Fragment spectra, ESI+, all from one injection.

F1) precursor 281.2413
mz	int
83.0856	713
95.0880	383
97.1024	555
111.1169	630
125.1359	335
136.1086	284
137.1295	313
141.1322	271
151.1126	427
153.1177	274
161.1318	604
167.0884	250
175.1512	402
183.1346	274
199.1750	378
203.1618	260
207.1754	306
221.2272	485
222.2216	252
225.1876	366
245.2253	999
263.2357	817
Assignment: No formula scored well. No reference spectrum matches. tR 6.2 min.

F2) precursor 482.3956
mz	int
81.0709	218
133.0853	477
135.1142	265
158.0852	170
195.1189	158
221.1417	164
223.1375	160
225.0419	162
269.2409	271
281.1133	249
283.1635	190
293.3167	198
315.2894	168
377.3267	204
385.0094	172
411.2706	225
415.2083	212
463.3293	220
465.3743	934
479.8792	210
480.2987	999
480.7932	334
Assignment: Fragments with one fitting formula: 81.0709 C6H9+. No formula scored well. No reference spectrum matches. tR 7.0 min.

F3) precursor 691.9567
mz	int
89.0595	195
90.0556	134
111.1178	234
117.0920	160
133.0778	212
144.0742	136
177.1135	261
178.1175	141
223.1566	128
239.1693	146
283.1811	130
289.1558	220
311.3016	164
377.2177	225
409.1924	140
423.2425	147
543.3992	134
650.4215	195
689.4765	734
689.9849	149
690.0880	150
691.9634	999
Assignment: Fragments with one fitting formula: 111.1178 C8H15+, 90.0556 C3H8NO2+, 89.0595 C4H9O2+. No formula scored well. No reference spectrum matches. tR 7.6 min.

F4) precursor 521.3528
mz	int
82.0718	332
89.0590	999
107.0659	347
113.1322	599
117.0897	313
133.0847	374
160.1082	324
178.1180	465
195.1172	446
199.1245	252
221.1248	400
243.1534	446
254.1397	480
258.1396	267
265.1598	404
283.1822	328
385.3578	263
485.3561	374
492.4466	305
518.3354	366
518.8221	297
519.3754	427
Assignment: Fragments with one fitting formula: 113.1322 C8H17+, 89.0590 C4H9O2+. No formula scored well. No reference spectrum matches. tR 8.3 min.

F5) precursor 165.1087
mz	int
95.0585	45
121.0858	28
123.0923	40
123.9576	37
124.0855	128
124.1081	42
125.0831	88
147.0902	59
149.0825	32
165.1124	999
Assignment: Fragments with one fitting formula: 121.0858 C5H13O3+. No formula scored well. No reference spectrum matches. tR 9.9 min.

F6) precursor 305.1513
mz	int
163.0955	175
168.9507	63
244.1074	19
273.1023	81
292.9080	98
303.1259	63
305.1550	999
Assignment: Best ion formula, uncertain: C19H22NaO2+. Another ion of the same compound would help confirm this. tR 9.9 min.

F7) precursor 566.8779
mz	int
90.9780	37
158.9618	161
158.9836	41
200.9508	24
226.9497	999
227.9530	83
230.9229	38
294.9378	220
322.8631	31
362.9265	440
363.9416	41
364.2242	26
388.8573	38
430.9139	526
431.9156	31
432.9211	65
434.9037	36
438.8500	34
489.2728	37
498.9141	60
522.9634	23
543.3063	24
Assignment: Likely inorganic or metal-containing ion. Estimated probability 0.80. tR 9.9 min.

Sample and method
Species: Homo sapiens
Mass spectrometer: maXis
Run details: method: C18 reverse phase, ESI positive, maXis; clinical group: healthy; material: facial skin swab; extract: ethanol-water 1:1
Data set: Shiseido skin samples
Keywords: skin, beauty products
Accession: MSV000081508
